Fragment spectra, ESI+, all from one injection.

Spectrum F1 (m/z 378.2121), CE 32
(55.0179 0.10) C3H3O+
(55.0543 0.15) C4H7+
(57.0336 0.22) C3H5O+
(59.0492 0.12) C3H7O+
(69.0332 0.08) C4H5O+
(71.0489 0.22) C4H7O+
(73.0646 0.10) C4H9O+
(85.0647 0.19) C5H9O+
(95.0855 0.11) C7H11+
(97.0647 0.43) C6H9O+
(99.0438 0.42) C5H7O2+
(101.0595 0.19) C5H9O2+
(111.0802 0.15) C7H11O+
(113.0596 0.23) C6H9O2+
(115.0753 0.20) C6H11O2+
(123.0801 0.13)
(141.0906 0.14) C8H13O2+
(378.2109 1.00) C17H32NO8+ precursor
Result: Ion C17H32NO8+, likely [M+NH4]+ of C17H28O8; structure open. A better scan would help confirm this. Confidence 0.72. It comes off at 14.3 min.
Candidates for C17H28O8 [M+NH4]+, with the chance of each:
  C(OCC(COCC1CO1)(COCC1CO1)COCC1CO1)C1CO1, p=16%
  something else, p=84%

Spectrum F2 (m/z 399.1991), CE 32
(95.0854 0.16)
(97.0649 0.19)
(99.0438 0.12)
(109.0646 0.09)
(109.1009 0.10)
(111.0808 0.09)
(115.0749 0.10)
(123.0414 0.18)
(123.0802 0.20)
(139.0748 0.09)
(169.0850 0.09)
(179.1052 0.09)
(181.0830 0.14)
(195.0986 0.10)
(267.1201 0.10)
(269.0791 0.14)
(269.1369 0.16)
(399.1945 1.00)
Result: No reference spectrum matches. Candidate ion formulas, none certain: C18H32NaO8+, score 0.22. By mass alone: 111.0808 C7H11O+, 109.1009 C8H13+, 95.0854 C7H11+. The spectrum may be mixed. It comes off at 14.4 min.

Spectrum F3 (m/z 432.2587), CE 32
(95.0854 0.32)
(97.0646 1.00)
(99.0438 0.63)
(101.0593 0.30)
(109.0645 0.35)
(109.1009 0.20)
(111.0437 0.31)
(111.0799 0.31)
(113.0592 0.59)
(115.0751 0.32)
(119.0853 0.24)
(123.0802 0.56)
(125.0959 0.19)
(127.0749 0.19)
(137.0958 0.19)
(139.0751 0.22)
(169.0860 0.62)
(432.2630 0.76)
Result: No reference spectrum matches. Candidate ion formulas, none certain: C21H38NO8+, score 0.63. If C21H38NO8+: fragment formulas: 169.0860 C9H13O3+, 139.0751 C8H11O2+, 137.0958 C9H13O+, 127.0749 C7H11O2+, 125.0959 C8H13O+, 119.0853 C9H11+, 115.0751 C6H11O2+, 113.0592 C6H9O2+, 111.0799 C7H11O+, 111.0437 C6H7O2+, 109.1009 C8H13+, 109.0645 C7H9O+, 101.0593 C5H9O2+, 99.0438 C5H7O2+, 97.0646 C6H9O+, 95.0854 C7H11+. It comes off at 14.5 min.

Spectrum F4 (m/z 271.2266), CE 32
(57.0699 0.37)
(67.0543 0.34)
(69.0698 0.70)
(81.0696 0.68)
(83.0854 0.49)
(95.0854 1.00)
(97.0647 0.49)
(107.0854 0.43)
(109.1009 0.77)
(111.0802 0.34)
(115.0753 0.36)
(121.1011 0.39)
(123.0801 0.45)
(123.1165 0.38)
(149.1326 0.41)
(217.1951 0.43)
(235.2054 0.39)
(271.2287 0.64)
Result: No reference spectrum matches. Candidate ion formulas, none certain: C16H31O3+, score 0.94. If C16H31O3+: assigned ions: 235.2054 C16H27O+, 217.1951 C16H25+, 149.1326 C11H17+, 115.0753 C6H11O2+, 111.0802 C7H11O+, 109.1009 C8H13+, 107.0854 C8H11+, 97.0647 C6H9O+, 95.0854 C7H11+, 83.0854 C6H11+, 81.0696 C6H9+, 69.0698 C5H9+, 67.0543 C5H7+, 57.0699 C4H9+. Losses from the precursor: 2 H2O to 235.2054, 3 H2O to 217.1951. The spectrum may be mixed. It comes off at 14.6 min.

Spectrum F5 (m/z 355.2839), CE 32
(57.0700 0.24) C4H9+
(67.0543 0.48) C5H7+
(69.0698 0.38) C5H9+
(81.0697 0.64) C6H9+
(83.0853 0.34) C6H11+
(95.0854 0.73) C7H11+
(97.1010 0.26) C7H13+
(107.0853 0.23) C8H11+
(109.1007 0.53) C8H13+
(121.1009 0.32)
(123.0801 0.29)
(123.1167 0.34)
(133.1010 0.23) C10H13+
(135.1164 0.25) C10H15+
(245.2260 0.60) C18H29+
(263.2362 0.81) C18H31O+ loss of C3H8O3
(337.2743 0.46) C21H37O3+ loss of H2O
(355.2831 1.00) C21H39O4+ precursor
Result: Ion C21H39O4+, likely [M+H]+ of C21H38O4; structure open. Confidence 0.95. It comes off at 14.7 min.

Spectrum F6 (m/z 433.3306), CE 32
(57.0700 0.57) C4H9+
(69.0699 0.03)
(71.0854 1.00) C5H11+
(72.0808 0.03)
(85.0758 0.03)
(85.1011 0.83) C6H13+
(87.0913 0.03)
(95.0854 0.03)
(99.1168 0.07) C7H15+
(104.1066 0.04)
(127.1479 0.06) C9H19+
(141.1633 0.08) C10H21+
(149.0231 0.80) C8H5O3+
(167.0340 0.04) C8H7O4+
(215.0671 0.05)
(293.1736 0.04)
(307.1899 0.03)
(433.3307 0.03) C27H45O4+ precursor
Result: Ion C27H45O4+, likely [M+H]+ of C27H44O4; structure open. Likely class: Benzene and substituted derivatives. Confidence 0.91. It comes off at 14.9 min.
Candidates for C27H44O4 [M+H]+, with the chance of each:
  CC(C)CCCCCCCOC(=O)c1ccccc1C(=O)OCCCCCCC(C)C, p=14%
  2-O-decyl 1-O-nonyl benzene-1,2-dicarboxylate, CCCCCCCCCCOC(=O)c1ccccc1C(=O)OCCCCCCCCC, p=9%
  something else, p=77%

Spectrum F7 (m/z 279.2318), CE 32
(57.0700 0.12) C4H9+
(67.0541 0.54) C5H7+
(69.0698 0.16) C5H9+
(71.0853 0.12) C5H11+
(79.0541 0.12) C6H7+
(81.0698 0.66) C6H9+
(93.0698 0.18) C7H9+
(95.0854 0.59) C7H11+
(107.0853 0.15) C8H11+
(109.1010 0.29) C8H13+
(121.1009 0.17)
(123.0802 0.17)
(123.1165 0.21)
(135.1165 0.12) C10H15+
(137.1320 0.13) C10H17+
(149.0230 0.98)
(261.2210 0.16) C18H29O+ loss of H2O
(279.2314 1.00) C18H31O2+ precursor
Result: The ion is C18H31O2+. Likely class: Fatty Acyls. Confidence 1.00. It comes off at 14.9 min.

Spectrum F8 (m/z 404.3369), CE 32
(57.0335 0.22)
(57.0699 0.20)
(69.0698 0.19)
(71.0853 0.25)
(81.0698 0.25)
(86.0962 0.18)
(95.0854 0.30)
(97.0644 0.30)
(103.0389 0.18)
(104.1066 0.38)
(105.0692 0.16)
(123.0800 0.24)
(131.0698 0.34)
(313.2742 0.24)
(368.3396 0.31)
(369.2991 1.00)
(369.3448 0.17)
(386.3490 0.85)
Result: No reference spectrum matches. No formula scored well. Losses from the precursor: H2O + NH3 to 369.2991. By mass alone: 105.0692 C8H9+, 104.1066 C5H14NO+, 103.0389 C4H7O3+, 95.0854 C7H11+, 86.0962 C5H12N+, 81.0698 C6H9+, 71.0853 C5H11+, 69.0698 C5H9+, 57.0699 C4H9+, 57.0335 C3H5O+. The spectrum may be mixed. It comes off at 15.0 min.

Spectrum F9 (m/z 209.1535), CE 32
(81.0698 0.22) C6H9+
(93.0698 0.28) C7H9+
(95.0491 0.16) C6H7O+
(95.0854 0.19) C7H11+
(107.0853 0.22) C8H11+
(109.0646 0.17) C7H9O+
(109.1010 0.19) C8H13+
(121.1009 0.20)
(123.1166 0.30)
(125.0819 1.00)
(133.1009 0.33) C10H13+ loss of C3H8O2
(149.0956 0.17) C10H13O+ loss of C3H8O
(151.1113 0.21) C10H15O+ loss of C3H6O
(165.1271 0.21) C11H17O+ loss of C2H4O
(167.0933 0.34)
(173.1322 0.26) C13H17+ loss of 2 H2O
(191.1427 0.27) C13H19O+ loss of H2O
(209.1546 0.36) C13H21O2+ precursor
Result: The ion is C13H21O2+. Confidence 1.00. It comes off at 15.0 min.

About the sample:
Sample origin: Mus musculus
MS platform: Thermo Q Exactive HF hybrid Orbitrap
This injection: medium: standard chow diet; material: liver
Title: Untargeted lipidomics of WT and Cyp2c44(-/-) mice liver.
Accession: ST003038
